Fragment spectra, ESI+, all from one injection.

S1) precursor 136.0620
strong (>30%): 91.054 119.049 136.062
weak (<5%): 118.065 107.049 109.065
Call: Ion formula C5H6N5+; adduct and structure open. Some main peaks are unassigned, so the spectrum may be mixed. Eluted at 2.0 min.

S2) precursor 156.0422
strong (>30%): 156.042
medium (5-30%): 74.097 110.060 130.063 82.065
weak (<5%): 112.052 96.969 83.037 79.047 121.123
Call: Losses from the precursor: CO2 to 112.052. Ion formula probably C5H11KNO2+. Another ion of the same compound would help confirm this. Eluted at 1.1 min.

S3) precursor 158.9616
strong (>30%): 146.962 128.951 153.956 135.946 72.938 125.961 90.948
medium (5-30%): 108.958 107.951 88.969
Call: Reads as inorganic or metal-containing ion. Eluted at 0.6 min.

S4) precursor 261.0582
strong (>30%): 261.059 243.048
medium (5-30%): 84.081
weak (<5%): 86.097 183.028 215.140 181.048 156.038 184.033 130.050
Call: Losses from the precursor: H2O to 243.048. No confident formula. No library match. Eluted at 1.7 min.

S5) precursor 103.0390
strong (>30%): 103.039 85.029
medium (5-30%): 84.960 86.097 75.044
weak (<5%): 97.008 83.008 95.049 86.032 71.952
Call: Losses from the precursor: H2O to 85.029, CO to 75.044. Low-mass fragments fit 85.029 C4H5O2+, 75.044 C3H7O2+. No confident formula. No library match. Eluted at 0.7 min.

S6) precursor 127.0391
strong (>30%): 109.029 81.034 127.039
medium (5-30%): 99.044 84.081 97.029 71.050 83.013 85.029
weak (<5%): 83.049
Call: Losses from the precursor: H2O to 109.029, CO to 99.044, CH2O to 97.029, CH2O2 to 81.034. Low-mass fragments fit 109.029 C6H5O2+, 99.044 C5H7O2+, 97.029 C5H5O2+, 81.034 C5H5O+, 71.050 C4H7O+. No confident formula. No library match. Eluted at 1.2 min.

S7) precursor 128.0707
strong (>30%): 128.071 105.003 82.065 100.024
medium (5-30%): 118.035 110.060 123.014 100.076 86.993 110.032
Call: Losses from the precursor: H2O to 110.060, CO to 100.076, CH2O2 to 82.065. Ion formula C6H10NO2+; adduct and structure open. Eluted at 0.8 min.

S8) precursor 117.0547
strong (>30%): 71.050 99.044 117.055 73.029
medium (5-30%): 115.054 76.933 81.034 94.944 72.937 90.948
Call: Losses from the precursor: H2O to 99.044, 2 H2O to 81.034, CH2O2 to 71.050. Likely formula C5H8O3 ([M+H]+, ion C5H9O3+). Eluted at 0.6 min.

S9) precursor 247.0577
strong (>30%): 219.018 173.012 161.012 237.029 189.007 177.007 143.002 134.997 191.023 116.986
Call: Reads as metal adduct ion. Eluted at 0.9 min.

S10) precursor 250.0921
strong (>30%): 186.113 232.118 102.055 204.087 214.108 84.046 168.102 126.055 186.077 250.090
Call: Losses from the precursor: CH2O2 to 204.087, CH2O2 + H2O to 186.077. Ion formula C9H16NO7+; adduct and structure open. Eluted at 1.2 min.

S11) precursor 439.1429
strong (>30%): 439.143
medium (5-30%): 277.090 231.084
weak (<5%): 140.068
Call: Losses from the precursor: C6H10O5 to 277.090. Fragments: 277.090 C9H18NaO8+, 231.084 C8H16NaO6+. Likely formula C15H28O13 ([M+Na]+, ion C15H28NaO13+). Eluted at 1.6 min.

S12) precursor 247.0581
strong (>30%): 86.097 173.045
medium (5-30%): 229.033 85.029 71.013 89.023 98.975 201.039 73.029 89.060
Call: Low-mass fragments fit 89.023 C3H5O3+, 86.097 C5H12N+, 85.029 C4H5O2+, 73.029 C3H5O2+, 71.013 C3H3O2+. Commonly read as 86.097 (leucine or isoleucine immonium), though other structures fit. No confident formula. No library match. Eluted at 1.8 min.

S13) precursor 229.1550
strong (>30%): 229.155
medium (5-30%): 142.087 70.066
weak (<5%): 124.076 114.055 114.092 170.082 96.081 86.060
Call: Peaks explained: 142.087 C7H12NO2+, 124.076 C7H10NO+, 70.066 C4H8N+. Tentatively Tmap, CC(C(=O)N1CCCC1C(=O)[O-])[N+](C)(C)C (C11H21N2O3, [M]+). Eluted at 1.2 min.
Chance of each structure for C11H20N2O3 [M]+: Tmap, CC(C(=O)N1CCCC1C(=O)[O-])[N+](C)(C)C (69%); not listed (31%)

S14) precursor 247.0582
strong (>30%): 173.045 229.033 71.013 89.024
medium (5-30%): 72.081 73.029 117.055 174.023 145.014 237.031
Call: Ion formula probably C11H12NaO5+. Another ion of the same compound would help confirm this. Eluted at 1.5 min.

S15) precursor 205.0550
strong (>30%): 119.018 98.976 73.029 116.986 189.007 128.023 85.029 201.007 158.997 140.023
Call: Low-mass fragments fit 85.029 C4H5O2+, 73.029 C3H5O2+. No confident formula. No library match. Eluted at 1.9 min.

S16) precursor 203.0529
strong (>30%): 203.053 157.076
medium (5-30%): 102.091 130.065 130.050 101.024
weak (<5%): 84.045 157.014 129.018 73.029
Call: Ion formula probably C6H12NaO6+. This scan alone may not settle the call. Eluted at 1.5 min.

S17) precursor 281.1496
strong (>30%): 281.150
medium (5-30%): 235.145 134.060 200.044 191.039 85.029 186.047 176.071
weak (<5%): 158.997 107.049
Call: Losses from the precursor: CH2O2 to 235.145. Ion formula probably C14H21N2O4+. Eluted at 1.3 min.

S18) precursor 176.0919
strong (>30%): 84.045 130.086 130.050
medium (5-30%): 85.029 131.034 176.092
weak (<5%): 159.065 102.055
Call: Losses from the precursor: CH2O2 to 130.086, C2H6O to 130.050. Assigned ions: 130.086 C6H12NO2+, 130.050 C5H8NO3+, 84.045 C4H6NO+. Likely Poly(gamma-ethyl L-glutamate), CCOC(=O)CCC(N)C(=O)O (C7H13NO4, [M+H]+). Eluted at 2.0 min.
Chance of each structure for C7H13NO4 [M+H]+: Poly(gamma-ethyl L-glutamate), CCOC(=O)CCC(N)C(=O)O (77%); not listed (23%)

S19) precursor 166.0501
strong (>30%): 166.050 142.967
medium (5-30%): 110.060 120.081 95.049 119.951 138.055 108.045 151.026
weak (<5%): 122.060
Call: Losses from the precursor: CO to 138.055. Likely formula C8H7NO3 ([M+H]+, ion C8H8NO3+). Eluted at 0.6 min.

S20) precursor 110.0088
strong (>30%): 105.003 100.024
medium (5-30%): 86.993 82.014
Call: Reads as magnesium adduct ion (MgC3H4NO2+). Eluted at 0.9 min.

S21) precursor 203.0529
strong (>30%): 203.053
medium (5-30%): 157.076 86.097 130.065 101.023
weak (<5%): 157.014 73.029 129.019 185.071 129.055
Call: Low-mass fragments fit 157.076 C10H9N2+, 157.014 C6H5O5+, 130.065 C9H8N+, 129.019 C5H5O4+, 73.029 C3H5O2+. Commonly read as 130.065 (indole methylene), though other structures fit. No confident formula. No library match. Eluted at 1.8 min.

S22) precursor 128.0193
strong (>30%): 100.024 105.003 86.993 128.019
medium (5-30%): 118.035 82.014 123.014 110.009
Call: Reads as magnesium adduct ion (MgC3H6NO3+). Eluted at 0.8 min.

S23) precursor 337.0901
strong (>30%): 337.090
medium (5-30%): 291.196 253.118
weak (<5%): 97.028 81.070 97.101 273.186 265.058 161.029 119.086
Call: Ion formula probably C14H18NaO8+. Another ion of the same compound would help confirm this. Eluted at 1.6 min.

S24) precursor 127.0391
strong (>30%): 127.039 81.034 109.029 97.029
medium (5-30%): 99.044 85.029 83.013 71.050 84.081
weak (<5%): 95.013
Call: Losses from the precursor: H2O to 109.029, CO to 99.044, CH2O to 97.029, CH2O2 to 81.034. Low-mass fragments fit 109.029 C6H5O2+, 99.044 C5H7O2+, 97.029 C5H5O2+, 85.029 C4H5O2+, 81.034 C5H5O+. No confident formula. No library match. Eluted at 1.7 min.

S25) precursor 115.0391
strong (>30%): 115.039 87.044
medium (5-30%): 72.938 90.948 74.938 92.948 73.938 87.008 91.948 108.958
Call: Losses from the precursor: CO to 87.044, C2H4 to 87.008. Likely formula C5H6O3 ([M+H]+, ion C5H7O3+). Eluted at 0.6 min.

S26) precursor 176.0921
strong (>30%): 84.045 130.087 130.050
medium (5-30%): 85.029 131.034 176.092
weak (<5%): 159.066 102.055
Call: Losses from the precursor: CH2O2 to 130.087, C2H6O to 130.050. Likely Poly(gamma-ethyl L-glutamate), CCOC(=O)CCC(N)C(=O)O (C7H13NO4, [M+H]+). Class: Carboxylic acids and derivatives. Eluted at 1.9 min.
Chance of each structure for C7H13NO4 [M+H]+: Poly(gamma-ethyl L-glutamate), CCOC(=O)CCC(N)C(=O)O (77%); not listed (23%)

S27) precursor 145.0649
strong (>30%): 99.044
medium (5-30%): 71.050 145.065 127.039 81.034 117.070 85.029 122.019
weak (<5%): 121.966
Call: Ion formula probably C10H9O+. This spectrum alone may not be enough to confirm it. Some main peaks are unassigned, so the spectrum may be mixed. Eluted at 0.6 min.

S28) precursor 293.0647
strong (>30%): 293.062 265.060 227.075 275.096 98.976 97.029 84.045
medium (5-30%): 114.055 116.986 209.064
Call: Low-mass fragments fit 114.055 C5H8NO2+, 97.029 C5H5O2+, 84.045 C4H6NO+. Commonly read as 84.045 (glutamate or glutamine fragment), though other structures fit. No confident formula. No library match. Eluted at 1.5 min.

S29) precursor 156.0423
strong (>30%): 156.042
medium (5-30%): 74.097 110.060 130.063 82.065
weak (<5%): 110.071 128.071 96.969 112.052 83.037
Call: No confident formula. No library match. Eluted at 1.3 min.

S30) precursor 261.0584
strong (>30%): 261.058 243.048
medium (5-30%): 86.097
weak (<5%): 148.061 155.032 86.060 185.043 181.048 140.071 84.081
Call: Losses from the precursor: H2O to 243.048. Low-mass fragments fit 86.060 C4H8NO+. No confident formula. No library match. Eluted at 2.0 min.

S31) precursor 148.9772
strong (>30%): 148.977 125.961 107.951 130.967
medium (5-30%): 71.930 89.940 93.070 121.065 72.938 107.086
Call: Reads as iron adduct ion (FeC2H7NO3+). Eluted at 0.8 min.

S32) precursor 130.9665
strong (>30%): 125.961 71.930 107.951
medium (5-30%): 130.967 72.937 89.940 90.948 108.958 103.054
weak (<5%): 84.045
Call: Reads as inorganic or metal-containing ion. Eluted at 0.6 min.

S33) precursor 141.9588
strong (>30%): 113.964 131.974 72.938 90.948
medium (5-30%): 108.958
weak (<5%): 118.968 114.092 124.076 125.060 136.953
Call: Reads as inorganic or metal-containing ion. Eluted at 0.7 min.

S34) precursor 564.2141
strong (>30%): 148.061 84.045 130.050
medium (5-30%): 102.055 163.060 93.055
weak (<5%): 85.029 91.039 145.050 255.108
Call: Low-mass fragments fit 130.050 C5H8NO3+, 102.055 C4H8NO2+, 93.055 C3H9O3+, 84.045 C4H6NO+. Commonly read as 84.045 (glutamate or glutamine fragment), though other structures fit. No confident formula. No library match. Eluted at 1.1 min.

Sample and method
Species named by the depositors: Solanum lycopersicum
Instrument: Q Exactive
Method: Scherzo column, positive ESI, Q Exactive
Material: soil
Extract: methanol-water (1:1)
Data set: Tomato Endophyte Positive Mode
